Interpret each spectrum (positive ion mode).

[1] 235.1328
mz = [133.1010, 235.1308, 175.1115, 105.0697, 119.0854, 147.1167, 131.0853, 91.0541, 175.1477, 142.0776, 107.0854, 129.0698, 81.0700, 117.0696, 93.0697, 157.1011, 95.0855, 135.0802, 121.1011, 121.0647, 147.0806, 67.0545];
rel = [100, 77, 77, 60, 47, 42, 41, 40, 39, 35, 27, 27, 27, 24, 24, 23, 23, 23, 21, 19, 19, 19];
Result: Losses from the precursor: C2H4O2 to 175.1115. Small ions: 133.1010 C10H13+, 119.0854 C9H11+, 105.0697 C8H9+. Retention time: 273 s.

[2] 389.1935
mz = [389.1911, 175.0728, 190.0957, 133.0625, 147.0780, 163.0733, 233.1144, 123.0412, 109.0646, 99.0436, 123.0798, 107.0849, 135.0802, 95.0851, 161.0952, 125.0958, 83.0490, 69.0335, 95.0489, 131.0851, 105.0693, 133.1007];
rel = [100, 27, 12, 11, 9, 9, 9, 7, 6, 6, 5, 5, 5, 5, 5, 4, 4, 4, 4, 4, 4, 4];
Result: Main product ions: 233.1144 C12H18NaO3+, 175.0728 C9H12NaO2+, 163.0733 C8H12NaO2+, 147.0780 C8H12NaO+, 133.0625 C7H10NaO+, 123.0412 C5H8NaO2+. Tentative composition C20H30NaO6+. Retention time: 276 s.

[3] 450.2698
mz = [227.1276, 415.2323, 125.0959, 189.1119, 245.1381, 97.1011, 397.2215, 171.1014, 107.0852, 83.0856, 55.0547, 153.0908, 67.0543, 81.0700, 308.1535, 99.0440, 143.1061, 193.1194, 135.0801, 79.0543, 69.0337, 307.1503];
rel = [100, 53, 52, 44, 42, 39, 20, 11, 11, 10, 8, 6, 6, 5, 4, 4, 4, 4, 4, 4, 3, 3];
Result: Losses from the precursor: H2O + NH3 to 415.2323. Peaks explained: 415.2323 C21H35O8+, 227.1276 C12H19O4+, 125.0959 C8H13O+. Tentative composition C21H40NO9+. Retention time: 279 s.

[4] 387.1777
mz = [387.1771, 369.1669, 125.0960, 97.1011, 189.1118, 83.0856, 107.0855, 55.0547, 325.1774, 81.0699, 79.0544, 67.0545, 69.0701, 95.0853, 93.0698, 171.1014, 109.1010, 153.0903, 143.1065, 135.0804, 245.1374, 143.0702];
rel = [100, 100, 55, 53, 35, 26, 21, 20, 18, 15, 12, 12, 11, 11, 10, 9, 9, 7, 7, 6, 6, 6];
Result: Losses from the precursor: H2O to 369.1669. Candidate ion formulas, none certain: C20H28NaO6+ (92% of fragment height); C17H32KO7+ (92% of fragment height). If right, neutral C20H28O6, [M+Na]+. Under C20H28NaO6+: peaks explained: 369.1669 C20H26NaO5+, 189.1118 C9H17O4+, 125.0960 C8H13O+, 107.0855 C8H11+, 97.1011 C7H13+, 83.0856 C6H11+. Retention time: 284 s.

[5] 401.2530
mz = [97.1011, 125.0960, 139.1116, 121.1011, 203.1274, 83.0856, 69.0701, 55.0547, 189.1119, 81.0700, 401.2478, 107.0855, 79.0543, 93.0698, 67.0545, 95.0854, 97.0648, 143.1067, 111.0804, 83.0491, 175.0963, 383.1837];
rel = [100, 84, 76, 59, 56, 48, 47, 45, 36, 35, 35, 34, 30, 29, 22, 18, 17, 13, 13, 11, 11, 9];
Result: C21H37O7+; most likely C21H36O7 as [M+H]+. No structure assigned. A better scan would help confirm this. Retention time: 284 s.

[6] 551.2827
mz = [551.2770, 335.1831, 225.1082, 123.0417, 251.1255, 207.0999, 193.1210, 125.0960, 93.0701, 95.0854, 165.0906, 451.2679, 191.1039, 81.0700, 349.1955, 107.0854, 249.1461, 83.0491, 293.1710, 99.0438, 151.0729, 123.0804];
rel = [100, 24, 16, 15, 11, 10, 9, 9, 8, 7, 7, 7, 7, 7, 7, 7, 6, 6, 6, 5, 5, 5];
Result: Small ions: 125.0960 C8H13O+, 95.0854 C7H11+, 93.0701 C7H9+. Retention time: 286 s.

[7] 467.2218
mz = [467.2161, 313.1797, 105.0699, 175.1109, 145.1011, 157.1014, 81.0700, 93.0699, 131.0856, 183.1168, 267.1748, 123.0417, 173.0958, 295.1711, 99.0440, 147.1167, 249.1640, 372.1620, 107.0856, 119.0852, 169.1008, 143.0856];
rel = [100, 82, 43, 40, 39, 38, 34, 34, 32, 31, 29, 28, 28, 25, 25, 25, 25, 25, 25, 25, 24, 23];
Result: Small ions: 157.1014 C12H13+, 145.1011 C11H13+, 105.0699 C8H9+. Retention time: 287 s.

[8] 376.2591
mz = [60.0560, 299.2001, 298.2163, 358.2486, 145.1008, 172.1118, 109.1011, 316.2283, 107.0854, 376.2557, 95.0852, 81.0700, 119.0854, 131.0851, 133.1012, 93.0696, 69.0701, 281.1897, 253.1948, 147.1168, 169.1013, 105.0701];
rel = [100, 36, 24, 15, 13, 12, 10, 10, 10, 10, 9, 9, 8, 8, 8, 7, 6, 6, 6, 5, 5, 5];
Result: Losses from the precursor: H2O to 358.2486. Tentative composition C21H34N3O3+. The call may need more than this one scan. Retention time: 288 s.
Ranked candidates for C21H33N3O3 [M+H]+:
- CC(C)(C)C(=O)Nc1cc(NC(=O)C(C)(C)C)cc(NC(=O)C(C)(C)C)c1 (0.28)
- CC(C)(C)C(=O)Nc1cccc(NC(=O)C(C)(C)C)c1NC(=O)C(C)(C)C (0.05)
- N-[3,5-bis(2-methylbutanoylamino)phenyl]-2-methylbutanamide, CCC(C)C(=O)Nc1cc(NC(=O)C(C)CC)cc(NC(=O)C(C)CC)c1 (0.04)
- CC(C)(C)C(=O)Nc1ccc(NC(=O)C(C)(C)C)c(NC(=O)C(C)(C)C)c1 (0.03)
- CC(C)CC(=O)Nc1cc(NC(=O)C(C)(C)C)cc(NC(=O)C(C)(C)C)c1 (0.03)
- something else (0.57)

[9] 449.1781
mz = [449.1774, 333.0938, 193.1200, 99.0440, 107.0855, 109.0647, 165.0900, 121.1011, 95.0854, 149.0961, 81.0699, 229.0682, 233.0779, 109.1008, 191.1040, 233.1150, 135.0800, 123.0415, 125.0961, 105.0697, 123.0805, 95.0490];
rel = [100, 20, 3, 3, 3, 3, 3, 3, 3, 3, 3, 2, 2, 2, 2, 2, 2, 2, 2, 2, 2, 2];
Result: Tentative composition C21H30NaO9+. A better scan would help confirm this. Retention time: 289 s.

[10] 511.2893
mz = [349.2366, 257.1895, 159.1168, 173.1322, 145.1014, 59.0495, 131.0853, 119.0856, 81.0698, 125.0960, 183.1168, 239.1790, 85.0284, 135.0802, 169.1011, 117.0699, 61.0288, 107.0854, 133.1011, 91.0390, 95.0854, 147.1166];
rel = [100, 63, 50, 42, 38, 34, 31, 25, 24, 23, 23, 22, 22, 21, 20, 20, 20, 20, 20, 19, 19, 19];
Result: Losses from the precursor: C6H10O5 to 349.2366. A weak lead: MGMG 18:5, C27H42O9, [M+H]+. Retention time: 291 s.

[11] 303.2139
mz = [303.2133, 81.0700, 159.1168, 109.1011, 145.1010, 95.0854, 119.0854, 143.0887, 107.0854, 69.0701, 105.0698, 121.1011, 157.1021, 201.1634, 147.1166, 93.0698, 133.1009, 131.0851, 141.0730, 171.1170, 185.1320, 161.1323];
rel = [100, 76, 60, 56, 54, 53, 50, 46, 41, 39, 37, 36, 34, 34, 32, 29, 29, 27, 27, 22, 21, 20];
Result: Small ions: 159.1168 C12H15+, 109.1011 C8H13+, 81.0700 C6H9+. Candidate ion formulas, none certain: C20H31S+ (95% of fragment height). Retention time: 292 s.

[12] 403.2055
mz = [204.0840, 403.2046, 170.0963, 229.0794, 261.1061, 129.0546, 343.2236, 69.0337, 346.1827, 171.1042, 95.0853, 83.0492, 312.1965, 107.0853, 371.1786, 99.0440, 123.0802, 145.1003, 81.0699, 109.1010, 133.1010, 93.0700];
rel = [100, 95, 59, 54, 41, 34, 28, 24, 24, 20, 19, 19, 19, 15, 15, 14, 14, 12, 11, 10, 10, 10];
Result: Losses from the precursor: CH4O to 371.1786. Small ions: 170.0963 C12H12N+, 129.0546 C6H9O3+, 69.0337 C4H5O+. Candidate ion formulas, none certain: C22H31N2O3S+ (87% of fragment height). Retention time: 297 s.

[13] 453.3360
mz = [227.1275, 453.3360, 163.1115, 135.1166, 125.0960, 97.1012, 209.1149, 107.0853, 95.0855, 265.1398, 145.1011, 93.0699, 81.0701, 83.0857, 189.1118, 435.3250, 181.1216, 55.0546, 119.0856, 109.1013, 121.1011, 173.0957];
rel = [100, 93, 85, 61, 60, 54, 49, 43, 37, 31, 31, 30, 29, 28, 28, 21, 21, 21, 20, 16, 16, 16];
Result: Losses from the precursor: H2O to 435.3250. Fragment formulas: 163.1115 C11H15O+, 135.1166 C10H15+, 125.0960 C8H13O+, 107.0853 C8H11+, 97.1012 C7H13+, 95.0855 C7H11+. Tentative composition C30H45O3+. Retention time: 299 s.

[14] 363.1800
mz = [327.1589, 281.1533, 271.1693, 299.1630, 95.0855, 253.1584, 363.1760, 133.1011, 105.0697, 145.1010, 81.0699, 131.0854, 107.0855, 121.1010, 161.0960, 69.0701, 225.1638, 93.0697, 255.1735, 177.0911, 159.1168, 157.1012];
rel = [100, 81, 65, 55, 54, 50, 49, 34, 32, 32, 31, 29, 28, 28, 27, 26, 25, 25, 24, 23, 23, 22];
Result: Losses from the precursor: 2 H2O to 327.1589, CH2O2 + H2O to 299.1630. Assigned ions: 327.1589 C20H23O4+, 281.1533 C19H21O2+. C20H27O6+; most likely C20H26O6 as [M+H]+. No structure assigned. Retention time: 300 s.

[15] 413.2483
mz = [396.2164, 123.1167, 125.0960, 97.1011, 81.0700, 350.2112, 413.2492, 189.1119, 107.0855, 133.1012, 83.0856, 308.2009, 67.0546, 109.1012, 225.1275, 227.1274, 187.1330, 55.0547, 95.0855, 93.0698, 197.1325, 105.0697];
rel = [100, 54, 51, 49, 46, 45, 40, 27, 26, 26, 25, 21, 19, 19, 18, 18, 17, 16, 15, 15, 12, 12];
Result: Small ions: 125.0960 C8H13O+, 123.1167 C9H15+, 97.1011 C7H13+. Retention time: 300 s.

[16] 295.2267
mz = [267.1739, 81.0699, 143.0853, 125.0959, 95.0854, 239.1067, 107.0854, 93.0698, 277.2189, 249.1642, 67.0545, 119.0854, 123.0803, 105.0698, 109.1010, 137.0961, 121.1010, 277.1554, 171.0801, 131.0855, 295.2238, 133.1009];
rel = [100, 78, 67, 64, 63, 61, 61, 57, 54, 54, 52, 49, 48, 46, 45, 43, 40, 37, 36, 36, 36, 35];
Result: Composition C18H31O3+; not identified further. Retention time: 303 s.

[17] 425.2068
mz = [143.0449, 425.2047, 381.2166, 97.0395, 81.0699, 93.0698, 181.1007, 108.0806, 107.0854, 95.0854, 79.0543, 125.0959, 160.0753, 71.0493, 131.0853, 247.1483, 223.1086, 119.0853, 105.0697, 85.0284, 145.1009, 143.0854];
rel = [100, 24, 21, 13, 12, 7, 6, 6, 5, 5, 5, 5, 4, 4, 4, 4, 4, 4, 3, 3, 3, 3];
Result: Losses from the precursor: CO2 to 381.2166. Candidate ion formulas, none certain: C24H29N2O5+ (96% of fragment height). If right, neutral C24H28N2O5, [M+H]+. Under C24H29N2O5+: main product ions: 381.2166 C23H29N2O3+, 181.1007 C14H13+, 143.0449 C5H7N2O3+, 97.0395 C4H5N2O+, 93.0698 C7H9+, 81.0699 C6H9+. Retention time: 304 s.

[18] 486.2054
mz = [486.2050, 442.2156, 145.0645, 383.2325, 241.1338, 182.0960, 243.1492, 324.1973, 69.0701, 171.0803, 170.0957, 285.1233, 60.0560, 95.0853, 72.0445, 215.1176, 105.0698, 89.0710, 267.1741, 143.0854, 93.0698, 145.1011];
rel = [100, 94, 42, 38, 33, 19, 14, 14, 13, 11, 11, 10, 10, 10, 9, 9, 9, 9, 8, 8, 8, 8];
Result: Losses from the precursor: CO2 to 442.2156. Small ions: 95.0853 C7H11+, 72.0445 C3H6NO+, 69.0701 C5H9+. Candidate ion formulas, none certain: C25H32N3O5S+ (91% of fragment height). If right, neutral C25H31N3O5S, [M+H]+. Retention time: 304 s.

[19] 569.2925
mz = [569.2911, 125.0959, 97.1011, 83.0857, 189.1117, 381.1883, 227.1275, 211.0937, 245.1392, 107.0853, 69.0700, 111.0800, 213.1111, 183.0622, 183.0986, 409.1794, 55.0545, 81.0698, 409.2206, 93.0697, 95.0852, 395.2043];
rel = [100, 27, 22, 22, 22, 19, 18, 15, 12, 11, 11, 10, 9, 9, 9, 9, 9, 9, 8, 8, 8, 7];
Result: Tentative composition C27H46NaO11+. Retention time: 308 s.

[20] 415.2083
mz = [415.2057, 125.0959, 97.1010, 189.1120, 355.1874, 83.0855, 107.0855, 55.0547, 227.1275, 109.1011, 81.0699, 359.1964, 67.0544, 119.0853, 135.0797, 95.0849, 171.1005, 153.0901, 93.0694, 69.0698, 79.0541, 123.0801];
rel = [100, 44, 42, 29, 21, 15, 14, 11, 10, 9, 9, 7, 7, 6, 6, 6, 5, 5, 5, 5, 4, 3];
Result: Losses from the precursor: C2H4O2 to 355.1874. Small ions: 125.0959 C8H13O+, 97.1010 C7H13+, 83.0855 C6H11+. Retention time: 309 s.

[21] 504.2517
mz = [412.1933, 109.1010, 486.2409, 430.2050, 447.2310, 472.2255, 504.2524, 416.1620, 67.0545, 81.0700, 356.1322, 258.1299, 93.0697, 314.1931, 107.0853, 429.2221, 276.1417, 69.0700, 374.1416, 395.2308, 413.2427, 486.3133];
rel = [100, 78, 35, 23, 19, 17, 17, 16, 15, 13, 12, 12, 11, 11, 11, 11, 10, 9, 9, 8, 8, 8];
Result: Losses from the precursor: H2O to 486.2409, CH4O to 472.2255. Small ions: 109.1010 C8H13+, 81.0700 C6H9+, 67.0545 C5H7+. Retention time: 310 s.

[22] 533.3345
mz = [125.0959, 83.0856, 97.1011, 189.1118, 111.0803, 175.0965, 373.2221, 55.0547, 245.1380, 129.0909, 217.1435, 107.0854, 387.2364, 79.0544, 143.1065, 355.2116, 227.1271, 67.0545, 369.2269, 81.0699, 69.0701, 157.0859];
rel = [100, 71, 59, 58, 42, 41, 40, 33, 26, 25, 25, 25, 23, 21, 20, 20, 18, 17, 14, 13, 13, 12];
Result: Small ions: 125.0959 C8H13O+, 97.1011 C7H13+, 83.0856 C6H11+. Candidate ion formulas, none certain: C26H50N2O7P+ (95% of fragment height). If right, neutral C26H49N2O7P, [M+H]+. Retention time: 312 s.

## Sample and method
Source given for the study: environmental samples
Instrument: Q Exactive
Method: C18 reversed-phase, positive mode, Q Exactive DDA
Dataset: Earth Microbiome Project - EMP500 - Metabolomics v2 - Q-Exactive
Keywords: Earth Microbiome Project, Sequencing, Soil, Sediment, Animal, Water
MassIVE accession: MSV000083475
